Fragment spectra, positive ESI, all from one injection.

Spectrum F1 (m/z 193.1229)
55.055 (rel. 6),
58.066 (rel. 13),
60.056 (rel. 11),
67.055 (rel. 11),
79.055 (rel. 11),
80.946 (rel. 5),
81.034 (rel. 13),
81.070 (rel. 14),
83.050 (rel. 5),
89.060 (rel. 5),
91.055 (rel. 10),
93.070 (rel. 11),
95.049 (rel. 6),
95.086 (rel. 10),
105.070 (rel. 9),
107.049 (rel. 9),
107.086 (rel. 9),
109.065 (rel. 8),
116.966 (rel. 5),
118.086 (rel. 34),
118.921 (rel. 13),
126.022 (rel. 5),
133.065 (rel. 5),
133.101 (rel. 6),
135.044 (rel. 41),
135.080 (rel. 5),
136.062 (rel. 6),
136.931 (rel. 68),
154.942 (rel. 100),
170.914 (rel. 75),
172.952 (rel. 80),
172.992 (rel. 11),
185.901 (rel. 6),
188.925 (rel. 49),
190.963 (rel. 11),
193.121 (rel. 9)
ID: Tentative composition C12H17O2+. This ion alone may not settle the call. Much of the strong signal is not assigned to this ion. Retention time: 20 s.

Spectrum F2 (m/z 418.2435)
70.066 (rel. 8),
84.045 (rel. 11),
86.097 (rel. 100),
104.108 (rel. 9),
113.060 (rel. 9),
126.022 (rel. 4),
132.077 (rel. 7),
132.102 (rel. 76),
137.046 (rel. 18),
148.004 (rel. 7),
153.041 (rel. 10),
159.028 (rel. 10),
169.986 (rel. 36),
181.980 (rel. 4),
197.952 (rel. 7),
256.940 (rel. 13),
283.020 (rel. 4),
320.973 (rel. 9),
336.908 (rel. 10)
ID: By mass alone: 113.060 C6H9O2+, 104.108 C5H14NO+, 86.097 C5H12N+, 84.045 C4H6NO+, 70.066 C4H8N+. Retention time: 21 s.

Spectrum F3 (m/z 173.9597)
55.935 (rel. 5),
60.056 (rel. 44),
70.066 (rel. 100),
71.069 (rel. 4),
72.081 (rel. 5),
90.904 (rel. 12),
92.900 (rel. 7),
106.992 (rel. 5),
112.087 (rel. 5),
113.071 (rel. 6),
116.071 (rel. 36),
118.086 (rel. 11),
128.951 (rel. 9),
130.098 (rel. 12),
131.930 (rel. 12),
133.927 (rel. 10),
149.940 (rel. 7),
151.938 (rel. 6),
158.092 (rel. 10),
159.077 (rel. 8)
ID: Not annotated. Retention time: 31 s.

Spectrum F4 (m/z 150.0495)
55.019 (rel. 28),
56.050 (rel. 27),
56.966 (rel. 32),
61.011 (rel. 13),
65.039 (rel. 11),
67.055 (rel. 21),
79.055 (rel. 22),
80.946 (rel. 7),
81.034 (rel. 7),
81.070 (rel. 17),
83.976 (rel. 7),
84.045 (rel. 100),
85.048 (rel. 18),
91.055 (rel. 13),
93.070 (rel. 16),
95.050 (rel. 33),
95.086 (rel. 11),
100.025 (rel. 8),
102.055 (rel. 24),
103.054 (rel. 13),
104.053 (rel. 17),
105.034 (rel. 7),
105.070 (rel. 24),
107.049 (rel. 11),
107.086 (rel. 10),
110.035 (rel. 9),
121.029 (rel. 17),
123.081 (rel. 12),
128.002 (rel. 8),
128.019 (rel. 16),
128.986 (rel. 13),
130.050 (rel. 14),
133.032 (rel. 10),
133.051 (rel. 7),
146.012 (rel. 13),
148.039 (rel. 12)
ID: By mass alone: 105.070 C8H9+, 103.054 C8H7+, 91.055 C7H7+, 79.055 C6H7+. Retention time: 37 s.

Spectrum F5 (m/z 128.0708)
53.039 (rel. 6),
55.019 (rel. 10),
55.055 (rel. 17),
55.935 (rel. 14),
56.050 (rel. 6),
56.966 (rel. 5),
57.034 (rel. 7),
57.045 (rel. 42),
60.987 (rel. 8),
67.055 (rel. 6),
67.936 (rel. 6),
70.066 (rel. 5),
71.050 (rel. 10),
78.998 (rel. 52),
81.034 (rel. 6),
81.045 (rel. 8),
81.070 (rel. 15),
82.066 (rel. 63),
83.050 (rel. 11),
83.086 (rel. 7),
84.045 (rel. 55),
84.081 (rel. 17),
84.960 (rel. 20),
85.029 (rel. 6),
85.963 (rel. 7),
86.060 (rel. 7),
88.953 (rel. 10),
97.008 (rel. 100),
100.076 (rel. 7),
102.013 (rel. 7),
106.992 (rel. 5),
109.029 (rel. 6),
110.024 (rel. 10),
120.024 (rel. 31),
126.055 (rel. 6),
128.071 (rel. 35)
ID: Tentative composition C6H10NO2+. This spectrum alone may not be enough to confirm it. Retention time: 109 s.

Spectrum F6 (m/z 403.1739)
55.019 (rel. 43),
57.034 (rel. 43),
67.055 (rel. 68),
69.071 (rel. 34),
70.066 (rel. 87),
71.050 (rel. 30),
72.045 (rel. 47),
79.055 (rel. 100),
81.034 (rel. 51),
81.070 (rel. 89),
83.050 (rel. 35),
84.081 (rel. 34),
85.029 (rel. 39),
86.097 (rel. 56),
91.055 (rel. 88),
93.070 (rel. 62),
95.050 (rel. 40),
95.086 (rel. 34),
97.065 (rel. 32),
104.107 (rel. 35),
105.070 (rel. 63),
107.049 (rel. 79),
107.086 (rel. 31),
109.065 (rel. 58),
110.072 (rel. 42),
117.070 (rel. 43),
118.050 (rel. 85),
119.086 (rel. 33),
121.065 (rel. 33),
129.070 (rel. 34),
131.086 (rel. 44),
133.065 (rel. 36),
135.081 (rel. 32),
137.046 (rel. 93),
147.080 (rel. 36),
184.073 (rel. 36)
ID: By mass alone: 131.086 C10H11+, 129.070 C10H9+, 121.065 C8H9O+, 119.086 C9H11+, 118.050 C4H8NO3+, 117.070 C9H9+, 110.072 C5H8N3+, 109.065 C7H9O+, 107.086 C8H11+, 107.049 C7H7O+, 105.070 C8H9+, 104.107 C5H14NO+, 97.065 C6H9O+, 95.086 C7H11+, 95.050 C6H7O+, 93.070 C7H9+, 91.055 C7H7+, 86.097 C5H12N+, 85.029 C4H5O2+, 84.081 C5H10N+, 83.050 C5H7O+, 81.070 C6H9+, 81.034 C5H5O+, 79.055 C6H7+, 72.045 C3H6NO+, 71.050 C4H7O+, 70.066 C4H8N+, 69.071 C5H9+, 67.055 C5H7+, 57.034 C3H5O+, 55.019 C3H3O+. Retention time: 145 s.

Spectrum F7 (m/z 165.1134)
54.035 (rel. 9) "C3H4N+",
59.061 (rel. 6) "C2H7N2+",
67.055 (rel. 5) "C5H7+ (C3H6N4 lost)",
79.055 (rel. 7) "C6H7+ (C2H6N4 lost)",
81.045 (rel. 10) "C4H5N2+ (C4H8N2 lost)",
81.070 (rel. 7) "C6H9+ (C2H4N4 lost)",
82.053 (rel. 5),
82.066 (rel. 5) "C5H8N+ (C3H5N3 lost)",
83.061 (rel. 34) "C4H7N2+ (C4H6N2 lost)",
84.045 (rel. 6),
91.055 (rel. 6),
93.070 (rel. 7),
95.050 (rel. 5),
95.061 (rel. 6) "C5H7N2+ (C3H6N2 lost)",
95.086 (rel. 4),
97.076 (rel. 5) "C5H9N2+ (C3H4N2 lost)",
103.055 (rel. 6),
105.070 (rel. 4),
107.061 (rel. 15) "C6H7N2+ (C2H6N2 lost)",
107.086 (rel. 4),
109.076 (rel. 5) "C6H9N2+ (C2H4N2 lost)",
119.086 (rel. 5),
120.081 (rel. 100),
122.071 (rel. 21) "C6H8N3+ (C2H5N lost)",
123.056 (rel. 6),
123.080 (rel. 8),
123.092 (rel. 4) "C7H11N2+ (CH2N2 lost)",
124.051 (rel. 5),
124.087 (rel. 91) "C6H10N3+ (C2H3N lost)",
125.071 (rel. 8),
125.082 (rel. 22) "C5H9N4+ (C3H4 lost)",
136.087 (rel. 6) "C7H10N3+ (CH3N lost)",
142.967 (rel. 10),
148.087 (rel. 23) "C8H10N3+ (NH3 lost)",
163.098 (rel. 19),
165.114 (rel. 42) "C8H13N4+ precursor"
ID: Ion formula C8H13N4+; adduct and structure open. Retention time: 205 s.

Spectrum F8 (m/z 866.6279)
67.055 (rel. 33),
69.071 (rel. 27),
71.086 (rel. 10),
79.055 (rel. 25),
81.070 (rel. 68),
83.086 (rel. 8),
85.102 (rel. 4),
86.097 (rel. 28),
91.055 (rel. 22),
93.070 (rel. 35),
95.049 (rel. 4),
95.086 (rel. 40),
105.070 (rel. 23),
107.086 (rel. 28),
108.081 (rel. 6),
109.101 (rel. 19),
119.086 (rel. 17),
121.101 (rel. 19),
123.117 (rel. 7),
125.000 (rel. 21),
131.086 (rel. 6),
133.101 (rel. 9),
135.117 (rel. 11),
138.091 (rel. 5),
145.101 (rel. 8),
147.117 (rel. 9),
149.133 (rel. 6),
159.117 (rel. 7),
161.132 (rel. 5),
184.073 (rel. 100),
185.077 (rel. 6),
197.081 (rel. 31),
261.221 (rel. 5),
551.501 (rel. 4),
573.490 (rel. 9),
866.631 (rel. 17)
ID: By mass alone: 159.117 C12H15+, 149.133 C11H17+, 147.117 C11H15+, 145.101 C11H13+, 135.117 C10H15+, 133.101 C10H13+, 131.086 C10H11+, 123.117 C9H15+, 121.101 C9H13+, 119.086 C9H11+, 109.101 C8H13+, 108.081 C7H10N+, 107.086 C8H11+, 105.070 C8H9+, 95.086 C7H11+, 93.070 C7H9+, 91.055 C7H7+, 86.097 C5H12N+, 83.086 C6H11+, 81.070 C6H9+, 79.055 C6H7+, 71.086 C5H11+, 69.071 C5H9+, 67.055 C5H7+. Retention time: 293 s.

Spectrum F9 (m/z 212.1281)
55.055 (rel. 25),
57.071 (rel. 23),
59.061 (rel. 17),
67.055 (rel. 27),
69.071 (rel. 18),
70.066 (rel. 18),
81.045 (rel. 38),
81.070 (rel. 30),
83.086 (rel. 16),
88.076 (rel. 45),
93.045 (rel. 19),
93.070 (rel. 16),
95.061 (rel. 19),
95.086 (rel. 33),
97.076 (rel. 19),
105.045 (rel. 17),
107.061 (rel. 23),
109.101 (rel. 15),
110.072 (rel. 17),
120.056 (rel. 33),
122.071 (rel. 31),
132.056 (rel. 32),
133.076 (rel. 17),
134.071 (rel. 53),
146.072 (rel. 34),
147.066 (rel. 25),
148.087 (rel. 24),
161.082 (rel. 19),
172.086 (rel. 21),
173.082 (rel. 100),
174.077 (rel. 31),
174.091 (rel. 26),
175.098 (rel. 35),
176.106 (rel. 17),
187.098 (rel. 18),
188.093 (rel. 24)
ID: Tentative composition C11H18NO3+. Retention time: 328 s.

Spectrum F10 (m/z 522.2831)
55.055 (rel. 24) "C4H7+",
57.071 (rel. 20) "C4H9+",
60.045 (rel. 6) "C2H6NO+",
60.081 (rel. 8) "C3H10N+",
67.055 (rel. 44) "C5H7+",
69.071 (rel. 27) "C5H9+",
70.066 (rel. 7) "C4H8N+",
71.086 (rel. 17) "C5H11+",
79.055 (rel. 29) "C6H7+",
81.034 (rel. 8) "C5H5O+",
81.070 (rel. 47) "C6H9+",
83.086 (rel. 13) "C6H11+",
84.081 (rel. 8) "C5H10N+",
85.029 (rel. 6) "C4H5O2+",
86.060 (rel. 6) "C4H8NO+",
86.097 (rel. 53) "C5H12N+",
88.040 (rel. 36) "C3H6NO2+",
91.055 (rel. 17) "C7H7+",
93.070 (rel. 16) "C7H9+",
95.086 (rel. 35) "C7H11+",
98.984 (rel. 30) "H4O4P+",
104.107 (rel. 46) "C5H14NO+",
106.050 (rel. 6) "C3H8NO3+",
107.086 (rel. 7) "C8H11+",
109.101 (rel. 18) "C8H13+",
125.000 (rel. 30) "C2H6O4P+",
136.931 (rel. 16),
154.942 (rel. 13),
155.010 (rel. 18) "C3H8O5P+",
170.915 (rel. 6),
184.073 (rel. 100) "C5H15NO4P+",
263.237 (rel. 8) "C18H31O+",
264.268 (rel. 6),
337.273 (rel. 63) "C21H37O3+",
338.277 (rel. 8),
339.287 (rel. 13)
ID: A weak lead: LPS 18:2, C24H44NO9P, [M+H]+. Retention time: 352 s.

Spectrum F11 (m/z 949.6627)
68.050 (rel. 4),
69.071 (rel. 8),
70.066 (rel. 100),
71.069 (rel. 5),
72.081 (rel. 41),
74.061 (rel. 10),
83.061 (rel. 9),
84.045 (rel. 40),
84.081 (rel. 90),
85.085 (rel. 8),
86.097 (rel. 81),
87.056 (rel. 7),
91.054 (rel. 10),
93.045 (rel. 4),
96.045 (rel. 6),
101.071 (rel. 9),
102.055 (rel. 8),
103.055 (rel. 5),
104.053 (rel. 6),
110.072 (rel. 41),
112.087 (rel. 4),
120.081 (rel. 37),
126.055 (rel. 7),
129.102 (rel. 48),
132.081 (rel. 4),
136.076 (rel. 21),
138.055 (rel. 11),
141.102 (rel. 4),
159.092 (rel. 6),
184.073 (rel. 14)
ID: By mass alone: 159.092 C10H11N2+, 120.081 C8H10N+, 110.072 C5H8N3+, 102.055 C4H8NO2+, 101.071 C4H9N2O+, 96.045 C5H6NO+, 91.054 C7H7+, 87.056 C3H7N2O+, 86.097 C5H12N+, 84.081 C5H10N+, 84.045 C4H6NO+, 83.061 C4H7N2+, 74.061 C3H8NO+, 72.081 C4H10N+, 70.066 C4H8N+, 69.071 C5H9+. Retention time: 355 s.

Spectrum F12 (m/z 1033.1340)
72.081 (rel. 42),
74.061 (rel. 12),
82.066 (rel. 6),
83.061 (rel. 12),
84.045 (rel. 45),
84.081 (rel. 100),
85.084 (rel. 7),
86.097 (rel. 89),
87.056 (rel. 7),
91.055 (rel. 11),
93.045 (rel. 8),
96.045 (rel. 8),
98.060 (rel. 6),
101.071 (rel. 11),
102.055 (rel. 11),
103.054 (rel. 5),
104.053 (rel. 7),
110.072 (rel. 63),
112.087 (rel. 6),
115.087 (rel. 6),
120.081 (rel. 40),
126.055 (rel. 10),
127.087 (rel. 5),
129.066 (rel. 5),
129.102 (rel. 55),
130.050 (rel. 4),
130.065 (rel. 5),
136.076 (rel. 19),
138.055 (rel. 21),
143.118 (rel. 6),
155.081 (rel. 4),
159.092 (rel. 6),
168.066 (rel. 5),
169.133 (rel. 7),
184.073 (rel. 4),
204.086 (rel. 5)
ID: By mass alone: 159.092 C10H11N2+, 130.065 C9H8N+, 129.066 C5H9N2O2+, 120.081 C8H10N+, 115.087 C5H11N2O+, 112.087 C5H10N3+, 110.072 C5H8N3+, 103.054 C8H7+, 102.055 C4H8NO2+, 101.071 C4H9N2O+, 98.060 C5H8NO+, 96.045 C5H6NO+, 93.045 C5H5N2+, 91.055 C7H7+, 87.056 C3H7N2O+, 86.097 C5H12N+, 84.081 C5H10N+, 84.045 C4H6NO+, 83.061 C4H7N2+, 82.066 C5H8N+, 74.061 C3H8NO+, 72.081 C4H10N+. Retention time: 357 s.

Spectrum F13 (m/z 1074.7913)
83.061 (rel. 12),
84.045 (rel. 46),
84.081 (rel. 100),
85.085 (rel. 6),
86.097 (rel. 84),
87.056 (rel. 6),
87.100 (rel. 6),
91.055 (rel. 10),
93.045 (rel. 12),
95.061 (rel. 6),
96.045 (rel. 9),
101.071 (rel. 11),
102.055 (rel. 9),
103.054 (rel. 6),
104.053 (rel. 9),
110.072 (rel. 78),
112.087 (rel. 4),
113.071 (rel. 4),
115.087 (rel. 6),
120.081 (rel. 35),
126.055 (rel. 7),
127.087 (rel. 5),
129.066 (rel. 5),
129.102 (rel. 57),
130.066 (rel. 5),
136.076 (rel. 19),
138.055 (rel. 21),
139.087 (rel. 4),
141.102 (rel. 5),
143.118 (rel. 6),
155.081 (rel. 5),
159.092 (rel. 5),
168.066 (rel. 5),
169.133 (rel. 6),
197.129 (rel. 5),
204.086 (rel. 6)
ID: By mass alone: 159.092 C10H11N2+, 120.081 C8H10N+, 115.087 C5H11N2O+, 110.072 C5H8N3+, 103.054 C8H7+, 102.055 C4H8NO2+, 101.071 C4H9N2O+, 96.045 C5H6NO+, 95.061 C5H7N2+, 93.045 C5H5N2+, 91.055 C7H7+, 87.056 C3H7N2O+, 86.097 C5H12N+, 84.081 C5H10N+, 84.045 C4H6NO+, 83.061 C4H7N2+. Retention time: 358 s.

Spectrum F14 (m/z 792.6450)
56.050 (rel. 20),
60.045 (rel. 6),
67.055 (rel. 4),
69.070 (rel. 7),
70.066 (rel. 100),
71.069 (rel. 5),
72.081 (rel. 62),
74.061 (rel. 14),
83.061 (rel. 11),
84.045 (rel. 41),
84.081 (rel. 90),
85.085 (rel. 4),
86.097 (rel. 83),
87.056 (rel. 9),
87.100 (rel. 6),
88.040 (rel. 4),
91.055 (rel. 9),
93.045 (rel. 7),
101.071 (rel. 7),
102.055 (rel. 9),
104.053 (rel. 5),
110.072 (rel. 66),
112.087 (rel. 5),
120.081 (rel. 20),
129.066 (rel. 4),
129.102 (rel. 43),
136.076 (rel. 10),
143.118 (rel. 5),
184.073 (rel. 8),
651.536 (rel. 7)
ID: By mass alone: 136.076 C8H10NO+, 120.081 C8H10N+, 110.072 C5H8N3+, 102.055 C4H8NO2+, 101.071 C4H9N2O+, 93.045 C5H5N2+, 91.055 C7H7+, 87.056 C3H7N2O+, 86.097 C5H12N+, 84.081 C5H10N+, 84.045 C4H6NO+, 83.061 C4H7N2+, 74.061 C3H8NO+, 72.081 C4H10N+, 70.066 C4H8N+, 69.070 C5H9+, 60.045 C2H6NO+, 56.050 C3H6N+. Retention time: 362 s.

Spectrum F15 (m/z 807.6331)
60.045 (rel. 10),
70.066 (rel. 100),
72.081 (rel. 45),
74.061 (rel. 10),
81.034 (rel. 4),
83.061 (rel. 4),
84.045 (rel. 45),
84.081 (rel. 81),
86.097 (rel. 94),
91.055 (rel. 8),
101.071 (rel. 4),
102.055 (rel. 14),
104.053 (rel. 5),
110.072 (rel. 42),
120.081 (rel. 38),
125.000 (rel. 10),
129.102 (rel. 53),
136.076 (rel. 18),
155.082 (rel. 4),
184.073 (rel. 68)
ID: By mass alone: 120.081 C8H10N+, 110.072 C5H8N3+, 102.055 C4H8NO2+, 91.055 C7H7+, 86.097 C5H12N+, 84.081 C5H10N+, 84.045 C4H6NO+, 74.061 C3H8NO+, 72.081 C4H10N+, 70.066 C4H8N+, 60.045 C2H6NO+. Retention time: 363 s.

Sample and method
MS platform: Q Exactive
Run type: pooled QC
Method: C8 column, positive mode, Q Exactive
Study: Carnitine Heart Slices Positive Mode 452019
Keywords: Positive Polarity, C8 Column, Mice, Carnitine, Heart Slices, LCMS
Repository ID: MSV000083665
